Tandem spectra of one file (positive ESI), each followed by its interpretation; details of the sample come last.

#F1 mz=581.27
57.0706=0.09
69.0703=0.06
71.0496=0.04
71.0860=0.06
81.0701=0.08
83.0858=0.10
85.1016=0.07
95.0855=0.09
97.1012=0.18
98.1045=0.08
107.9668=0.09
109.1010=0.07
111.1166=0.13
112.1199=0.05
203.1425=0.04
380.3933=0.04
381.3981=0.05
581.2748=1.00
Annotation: Small ions: 111.1166 C8H15+, 109.1010 C8H13+, 97.1012 C7H13+, 95.0855 C7H11+, 85.1016 C6H13+, 83.0858 C6H11+, 81.0701 C6H9+, 71.0860 C5H11+, 71.0496 C4H7O+, 69.0703 C5H9+, 57.0706 C4H9+. No confident formula. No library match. It comes off at 16.4 min.

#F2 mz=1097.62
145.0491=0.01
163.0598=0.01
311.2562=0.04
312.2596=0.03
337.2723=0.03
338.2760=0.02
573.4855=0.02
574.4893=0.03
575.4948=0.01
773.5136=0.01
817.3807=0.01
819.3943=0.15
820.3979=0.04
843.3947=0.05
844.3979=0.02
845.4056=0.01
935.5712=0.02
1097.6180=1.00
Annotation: No confident formula. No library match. It comes off at 16.4 min.

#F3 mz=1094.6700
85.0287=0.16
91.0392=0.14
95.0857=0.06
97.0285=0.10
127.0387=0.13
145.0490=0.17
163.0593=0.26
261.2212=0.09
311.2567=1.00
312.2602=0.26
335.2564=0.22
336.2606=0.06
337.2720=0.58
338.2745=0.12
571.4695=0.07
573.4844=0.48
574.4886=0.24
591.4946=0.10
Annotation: Small ions: 97.0285 C5H5O2+, 95.0857 C7H11+, 91.0392 C3H7O3+, 85.0287 C4H5O2+. No confident formula. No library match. It comes off at 16.5 min.

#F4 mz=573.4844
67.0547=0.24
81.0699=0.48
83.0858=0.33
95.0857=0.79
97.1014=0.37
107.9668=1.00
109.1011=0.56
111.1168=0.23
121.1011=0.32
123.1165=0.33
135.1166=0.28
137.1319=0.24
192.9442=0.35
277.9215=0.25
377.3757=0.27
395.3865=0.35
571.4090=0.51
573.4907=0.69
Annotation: Small ions: 135.1166 C10H15+, 123.1165 C9H15+, 121.1011 C9H13+, 111.1168 C8H15+, 109.1011 C8H13+, 97.1014 C7H13+, 95.0857 C7H11+, 83.0858 C6H11+, 81.0699 C6H9+, 67.0547 C5H7+. No confident formula. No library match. It comes off at 16.5 min.

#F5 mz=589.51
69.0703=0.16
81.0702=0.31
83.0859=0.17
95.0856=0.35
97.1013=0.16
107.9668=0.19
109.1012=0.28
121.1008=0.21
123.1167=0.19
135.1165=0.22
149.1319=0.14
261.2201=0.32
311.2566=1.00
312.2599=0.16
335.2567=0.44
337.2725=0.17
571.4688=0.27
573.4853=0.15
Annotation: Small ions: 135.1165 C10H15+, 123.1167 C9H15+, 121.1008 C9H13+, 109.1012 C8H13+, 97.1013 C7H13+, 95.0856 C7H11+, 83.0859 C6H11+, 81.0702 C6H9+, 69.0703 C5H9+. No confident formula. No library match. It comes off at 16.6 min.

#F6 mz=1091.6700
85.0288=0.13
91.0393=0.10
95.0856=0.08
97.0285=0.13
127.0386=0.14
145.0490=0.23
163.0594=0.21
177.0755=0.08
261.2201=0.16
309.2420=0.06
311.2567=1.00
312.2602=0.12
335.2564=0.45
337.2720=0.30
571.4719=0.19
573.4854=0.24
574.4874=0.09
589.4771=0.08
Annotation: Small ions: 97.0285 C5H5O2+, 95.0856 C7H11+, 91.0393 C3H7O3+, 85.0288 C4H5O2+. No confident formula. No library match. It comes off at 16.8 min.

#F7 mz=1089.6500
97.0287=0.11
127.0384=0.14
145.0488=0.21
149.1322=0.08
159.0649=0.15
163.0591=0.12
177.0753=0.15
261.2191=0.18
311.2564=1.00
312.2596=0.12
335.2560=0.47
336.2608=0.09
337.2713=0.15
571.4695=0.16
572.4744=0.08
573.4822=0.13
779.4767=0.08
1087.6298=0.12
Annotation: Small ions: 149.1322 C11H17+, 97.0287 C5H5O2+. No confident formula. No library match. It comes off at 16.8 min.

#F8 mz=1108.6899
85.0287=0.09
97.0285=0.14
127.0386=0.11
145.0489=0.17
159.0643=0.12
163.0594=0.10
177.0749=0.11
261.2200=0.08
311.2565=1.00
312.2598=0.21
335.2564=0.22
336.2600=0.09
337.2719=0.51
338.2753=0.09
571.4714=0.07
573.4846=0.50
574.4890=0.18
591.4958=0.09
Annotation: Small ions: 97.0285 C5H5O2+, 85.0287 C4H5O2+. No confident formula. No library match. It comes off at 16.9 min.

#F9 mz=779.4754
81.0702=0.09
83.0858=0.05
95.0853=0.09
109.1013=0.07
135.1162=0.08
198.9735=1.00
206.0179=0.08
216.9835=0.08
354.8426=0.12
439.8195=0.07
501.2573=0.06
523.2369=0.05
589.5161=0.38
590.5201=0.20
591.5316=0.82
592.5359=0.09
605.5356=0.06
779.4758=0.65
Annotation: Small ions: 109.1013 C8H13+, 95.0853 C7H11+, 83.0858 C6H11+, 81.0702 C6H9+. No confident formula. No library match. It comes off at 16.9 min.

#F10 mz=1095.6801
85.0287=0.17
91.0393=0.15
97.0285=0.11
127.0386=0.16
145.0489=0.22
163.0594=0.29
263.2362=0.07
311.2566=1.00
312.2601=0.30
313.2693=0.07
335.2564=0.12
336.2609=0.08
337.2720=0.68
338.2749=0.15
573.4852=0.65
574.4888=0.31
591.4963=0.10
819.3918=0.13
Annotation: Small ions: 97.0285 C5H5O2+, 91.0393 C3H7O3+, 85.0287 C4H5O2+. No confident formula. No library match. It comes off at 17.0 min.

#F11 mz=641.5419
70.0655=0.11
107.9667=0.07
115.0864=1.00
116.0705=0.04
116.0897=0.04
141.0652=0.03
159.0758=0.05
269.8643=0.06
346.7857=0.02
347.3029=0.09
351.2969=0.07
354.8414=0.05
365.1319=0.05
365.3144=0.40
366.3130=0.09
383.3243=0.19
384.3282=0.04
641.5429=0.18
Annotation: Small ions: 115.0864 C5H11N2O+, 70.0655 C4H8N+. No confident formula. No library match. It comes off at 17.0 min.

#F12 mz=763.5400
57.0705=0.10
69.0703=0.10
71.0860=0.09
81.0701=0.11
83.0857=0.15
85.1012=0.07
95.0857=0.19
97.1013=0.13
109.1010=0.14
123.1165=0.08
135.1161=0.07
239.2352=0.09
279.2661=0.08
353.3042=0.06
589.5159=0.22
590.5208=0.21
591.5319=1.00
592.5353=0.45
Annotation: Small ions: 123.1165 C9H15+, 109.1010 C8H13+, 97.1013 C7H13+, 95.0857 C7H11+, 85.1012 C6H13+, 83.0857 C6H11+, 81.0701 C6H9+, 71.0860 C5H11+, 69.0703 C5H9+, 57.0705 C4H9+. No confident formula. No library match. It comes off at 17.0 min.

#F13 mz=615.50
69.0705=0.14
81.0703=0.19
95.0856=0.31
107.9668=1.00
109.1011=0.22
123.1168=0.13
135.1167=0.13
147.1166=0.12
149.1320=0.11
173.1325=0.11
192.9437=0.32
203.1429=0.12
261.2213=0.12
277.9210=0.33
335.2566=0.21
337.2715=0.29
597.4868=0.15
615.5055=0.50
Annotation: Small ions: 173.1325 C13H17+, 147.1166 C11H15+, 135.1167 C10H15+, 123.1168 C9H15+, 109.1011 C8H13+, 95.0856 C7H11+, 81.0703 C6H9+, 69.0705 C5H9+. No confident formula. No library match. It comes off at 17.0 min.

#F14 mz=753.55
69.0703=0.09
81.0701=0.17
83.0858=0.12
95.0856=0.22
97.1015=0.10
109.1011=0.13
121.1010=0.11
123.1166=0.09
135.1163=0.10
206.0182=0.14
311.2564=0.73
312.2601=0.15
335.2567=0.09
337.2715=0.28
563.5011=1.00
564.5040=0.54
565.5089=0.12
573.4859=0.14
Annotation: Small ions: 123.1166 C9H15+, 121.1010 C9H13+, 109.1011 C8H13+, 97.1015 C7H13+, 95.0856 C7H11+, 83.0858 C6H11+, 81.0701 C6H9+, 69.0703 C5H9+. No confident formula. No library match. It comes off at 17.1 min.

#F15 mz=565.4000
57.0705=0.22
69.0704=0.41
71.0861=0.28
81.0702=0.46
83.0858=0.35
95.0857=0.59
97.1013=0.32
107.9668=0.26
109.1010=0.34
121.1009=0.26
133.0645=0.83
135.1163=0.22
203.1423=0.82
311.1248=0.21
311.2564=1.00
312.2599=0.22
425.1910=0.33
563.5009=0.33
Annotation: Small ions: 121.1009 C9H13+, 109.1010 C8H13+, 97.1013 C7H13+, 95.0857 C7H11+, 83.0858 C6H11+, 81.0702 C6H9+, 71.0861 C5H11+, 69.0704 C5H9+, 57.0705 C4H9+. No confident formula. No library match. It comes off at 17.1 min.

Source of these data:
Source: Nostoc punctiforme
Instrument: Q Exactive
Preparation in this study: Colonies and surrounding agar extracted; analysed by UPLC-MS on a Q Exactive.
Study design: Nostoc punctiforme wild type and a pks2 knockout mutant were grown on nitrogen-replete (BG11) and nitrogen-free (BG110) agar. Colonies and surrounding agar were extracted to compare metabolite profiles between mutant and wild type.
This injection: extract: agar surrounding colonies; strain: ATCC 29133 (PCC 73102); genotype: wild type
Study: Nostoc punctiforme ATCC 29133
